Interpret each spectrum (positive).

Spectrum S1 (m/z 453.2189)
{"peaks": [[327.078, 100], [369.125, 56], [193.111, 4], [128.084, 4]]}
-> [M+H]+ of C27H33O4P; best candidate, uncertain: Tris(4-isopropylphenyl) phosphate, CC(C)c1ccc(OP(=O)(Oc2ccc(C(C)C)cc2)Oc2ccc(C(C)C)cc2)cc1. Eluted at 15.7 min.

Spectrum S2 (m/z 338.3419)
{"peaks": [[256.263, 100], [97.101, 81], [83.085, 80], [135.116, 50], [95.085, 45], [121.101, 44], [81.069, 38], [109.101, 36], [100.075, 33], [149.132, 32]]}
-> C22H44NO+; most likely C22H43NO as [M+H]+. No structure assigned. Eluted at 15.8 min.
Assigned peaks: m/z 81.069 C6H9+ | m/z 83.085 C6H11+ | m/z 95.085 C7H11+ | m/z 97.101 C7H13+ | m/z 100.075 C5H10NO+ | m/z 109.101 C8H13+ | m/z 121.101 C9H13+ | m/z 135.116 C10H15+ | m/z 149.132 C11H17+ | m/z 256.263 C16H34NO+ loss of C6H10

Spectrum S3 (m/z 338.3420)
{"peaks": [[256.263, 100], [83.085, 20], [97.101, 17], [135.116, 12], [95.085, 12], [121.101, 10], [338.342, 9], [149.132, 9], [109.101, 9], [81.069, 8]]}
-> C22H44NO+; most likely C22H43NO as [M+H]+. No structure assigned. Likely class: Fatty Acyls. A better scan would help confirm this. Eluted at 15.7 min.
Assigned peaks: m/z 81.069 C6H9+ | m/z 83.085 C6H11+ | m/z 95.085 C7H11+ | m/z 97.101 C7H13+ | m/z 109.101 C8H13+ | m/z 121.101 C9H13+ | m/z 135.116 C10H15+ | m/z 149.132 C11H17+ | m/z 256.263 C16H34NO+ loss of C6H10 | m/z 338.342 C22H44NO+ (precursor)

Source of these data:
Mass spectrometer: Orbitrap Fusion
Sample metadata: method: HSS T3 reversed-phase LC, positive ESI, Orbitrap Fusion; run type: blank
Data set: Sorghum Root Metabolomics
Keywords: Sorghum, root, plant
Accession: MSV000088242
